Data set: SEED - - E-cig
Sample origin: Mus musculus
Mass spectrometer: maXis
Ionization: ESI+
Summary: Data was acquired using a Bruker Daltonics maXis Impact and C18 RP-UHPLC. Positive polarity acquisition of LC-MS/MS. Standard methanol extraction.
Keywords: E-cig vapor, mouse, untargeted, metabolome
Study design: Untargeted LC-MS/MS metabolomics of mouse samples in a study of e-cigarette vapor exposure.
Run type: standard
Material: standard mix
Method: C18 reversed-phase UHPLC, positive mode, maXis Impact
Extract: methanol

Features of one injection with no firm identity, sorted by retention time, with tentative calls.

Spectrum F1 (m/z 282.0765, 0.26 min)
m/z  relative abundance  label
182.0608  29
183.0627  5
194.0588  2
195.0665  3
210.0549  45  C13H8NO2+ (loss of C3H4O2)
210.0909  38  C14H12NO+ (loss of C2O3)
211.0592  6
211.0966  4
238.0866  100  C15H12NO2+ (loss of CO2)
239.0885  13
282.0761  26  C16H12NO4+ precursor
Assignment: C16H12NO4+; most likely C16H11NO4 as [M+H]+. No structure assigned.

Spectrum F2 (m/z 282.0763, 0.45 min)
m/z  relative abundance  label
182.0600  29  C12H8NO+ (loss of C4H4O3)
183.0634  6
210.0541  35  C13H8NO2+ (loss of C3H4O2)
210.0910  32  C14H12NO+ (loss of C2O3)
211.0589  6
211.0939  5
238.0860  100  C15H12NO2+ (loss of CO2)
239.0906  17
282.0765  24  C16H12NO4+ precursor
Assignment: C16H12NO4+; most likely C16H11NO4 as [M+H]+. No structure assigned.

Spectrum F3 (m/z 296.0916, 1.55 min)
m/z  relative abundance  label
168.0787  5  C12H10N+ (loss of C5H4O4)
180.0784  4  C13H10N+ (loss of C4H4O4)
200.0703  5  C12H10NO2+ (loss of C5H4O2)
226.0485  5  C13H8NO3+ (loss of C4H6O)
236.0692  28  C15H10NO2+ (loss of C2H4O2)
237.0777  4
240.0606  5
268.0603  26  C15H10NO4+ (loss of C2H4)
268.0926  4
269.0653  4
296.0912  100  C17H14NO4+ precursor
Assignment: Tentative composition C17H14NO4+.

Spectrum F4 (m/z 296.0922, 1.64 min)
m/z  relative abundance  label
168.0793  8  C12H10N+ (loss of C5H4O4)
180.0810  4  C13H10N+ (loss of C4H4O4)
200.0704  6  C12H10NO2+ (loss of C5H4O2)
208.0415  2
228.1024  2
236.0698  38  C15H10NO2+ (loss of C2H4O2)
237.0755  5
240.0645  4  C14H10NO3+ (loss of C3H4O)
268.0612  29  C15H10NO4+ (loss of C2H4)
268.0978  7  C16H14NO3+ (loss of CO)
269.0650  4
296.0909  100  C17H14NO4+ precursor
Assignment: Tentative composition C17H14NO4+.

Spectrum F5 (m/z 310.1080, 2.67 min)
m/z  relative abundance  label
182.0597  7  C12H8NO+ (loss of C6H8O3)
210.0547  16  C13H8NO2+ (loss of C5H8O2)
210.0911  14  C14H12NO+ (loss of C4H4O3)
211.0582  2
238.0863  100  C15H12NO2+ (loss of C3H4O2)
239.0884  11
282.0756  27  C16H12NO4+ (loss of C2H4)
310.1071  39  C18H16NO4+ precursor
Assignment: Tentative composition C18H16NO4+.

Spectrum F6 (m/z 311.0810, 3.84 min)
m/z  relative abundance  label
92.0498  9  C6H6N+
108.0445  37  C6H6NO+
109.0477  2
127.0498  4
141.0531  4  C7H9O3+ (loss of C5H6N4OS)
154.0609  11  C6H8N3O2+ (loss of C6H7NO2S)
155.0684  8
156.0113  39  C6H6NO2S+ (loss of C6H9N3O2)
156.0767  100  C6H10N3O2+ (loss of C6H5NO2S)
157.0139  2
157.0485  3
157.0793  7
173.0580  8
218.0231  8  C6H8N3O4S+ (loss of C6H7N)
230.0800  5
245.1032  12  C12H13N4O2+ (loss of H2O2S)
311.0811  19  C12H15N4O4S+ precursor
Assignment: Likely Sulfadimethoxine, COc1cc(NS(=O)(=O)c2ccc(N)cc2)nc(OC)n1 (C12H14N4O4S, [M+H]+).
Candidates for C12H14N4O4S [M+H]+, with the chance of each: Sulfadimethoxine, COc1cc(NS(=O)(=O)c2ccc(N)cc2)nc(OC)n1, p=0.79; sulphamoprine, COc1cc(OC)nc(NS(=O)(=O)c2ccc(N)cc2)n1, p=0.09; Sulfadoxine, COc1ncnc(NS(=O)(=O)c2ccc(N)cc2)c1OC, p=0.05; something else, p=0.07

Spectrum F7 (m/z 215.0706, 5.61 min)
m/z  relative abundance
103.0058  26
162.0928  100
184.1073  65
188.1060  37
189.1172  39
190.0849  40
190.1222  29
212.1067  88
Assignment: Reads as calcium adduct ion (CaC8H14N3Na+).

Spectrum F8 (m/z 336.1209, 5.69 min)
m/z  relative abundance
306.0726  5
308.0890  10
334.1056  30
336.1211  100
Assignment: Ion formula C18H19NNaO4+; adduct and structure open. A better scan would help confirm this.

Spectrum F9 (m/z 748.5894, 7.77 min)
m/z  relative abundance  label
95.0853  7  C7H11+
109.1010  5  C8H13+
137.1308  5  C10H17+
184.0737  100
185.0737  5
195.0010  39
239.2372  7  C16H31O+
313.2720  6  C19H37O3+
337.2711  5  C21H37O3+
478.3306  6  C24H49NO6P+
551.5011  12  C35H67O4+ (loss of C6H16NO4P)
552.5097  8  C38H66NO+ (loss of C3H17O7P)
575.4982  32
576.5049  14  C33H71NO4P+ (loss of C8H12O4)
577.5179  54  C37H69O4+ (loss of C4H14NO4P)
578.5245  22
745.5081  12
748.5892  8  C41H83NO8P+ precursor
Assignment: Probably PC 33:0, C41H82NO8P, as [M+H]+.

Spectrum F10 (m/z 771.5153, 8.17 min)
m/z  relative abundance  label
146.9812  5  C2H5NaO4P+
184.0726  13
195.0016  100  C3H9NaO6P+
196.0055  7
575.4959  9
577.5135  11
578.5207  9
599.4980  8
768.4846  7
769.4972  16
771.5236  16
Assignment: C40H77NaO10P+; most likely C40H77O10P as [M+Na]+. No structure assigned.

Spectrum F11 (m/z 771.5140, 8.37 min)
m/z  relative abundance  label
146.9818  12  C2H5NaO4P+
184.0737  28
195.0031  100
265.2582  7
478.3348  8
576.5099  5
577.5114  16
768.5029  8
769.4898  12
771.5152  24  C40H77NaO10P+ precursor
Assignment: Tentative composition C40H77NaO10P+.

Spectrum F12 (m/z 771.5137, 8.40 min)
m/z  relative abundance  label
184.0723  13
195.0022  100  C3H9NaO6P+
478.3391  5
575.5070  5
576.5014  7
577.5116  12
578.5280  11
599.5016  6
768.4813  9
769.5096  11
771.5154  18
Assignment: C40H77NaO10P+; most likely C40H77O10P as [M+Na]+. No structure assigned.

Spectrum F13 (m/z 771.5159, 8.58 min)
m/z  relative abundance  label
146.9800  10  C2H5NaO4P+
176.9963  5
184.0729  19
195.0027  100
478.3296  12
575.4976  8
577.5247  21
578.5225  12
579.5331  6
597.4873  6
599.4979  11
756.5500  5
768.4794  9
769.4918  16
771.5148  19  C40H77NaO10P+ precursor
Assignment: C40H77NaO10P+; most likely C40H77O10P as [M+Na]+. No structure assigned. A better scan would help confirm this.

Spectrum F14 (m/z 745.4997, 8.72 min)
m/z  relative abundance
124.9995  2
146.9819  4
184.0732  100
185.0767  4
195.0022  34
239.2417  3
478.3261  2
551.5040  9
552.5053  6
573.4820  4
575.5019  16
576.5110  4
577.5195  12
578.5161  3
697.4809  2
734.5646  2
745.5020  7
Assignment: Ranked ion formulas (unconfirmed): C38H75NaO10P+, score 0.46. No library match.

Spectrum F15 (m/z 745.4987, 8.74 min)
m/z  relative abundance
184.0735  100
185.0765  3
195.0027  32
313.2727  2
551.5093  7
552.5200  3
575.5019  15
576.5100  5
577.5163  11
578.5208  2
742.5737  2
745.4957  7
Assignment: Ranked ion formulas (unconfirmed): C42H69N2O9+, score 0.09. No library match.

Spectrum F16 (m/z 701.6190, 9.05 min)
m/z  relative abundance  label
105.0705  4
131.0843  3
355.3009  10  C25H39O+
356.3025  3
367.2990  2
384.3269  100  C26H42NO+
385.3292  31
386.3329  5
401.3531  52  C26H45N2O+
402.3563  14
665.5975  39  C44H77N2O2+ (loss of 2 H2O)
666.6022  20
667.6049  6
Assignment: Tentative composition C44H81N2O4+.
Candidates for C44H80N2O4 [M+H]+, with the chance of each: CCCCCCC(O)CCCCCCCCCCC(=O)NCc1cccc(CNC(=O)CCCCCCCCCCC(O)CCCCCC)c1, p=0.28; CCCCCCC(O)CCCCCCCCCCC(=O)NCc1ccc(CNC(=O)CCCCCCCCCCC(O)CCCCCC)cc1, p=0.17; CCCCCCCC(O)CCCCCCCCCC(=O)NCc1cccc(CNC(=O)CCCCCCCCCC(O)CCCCCCC)c1, p=0.03; something else, p=0.52
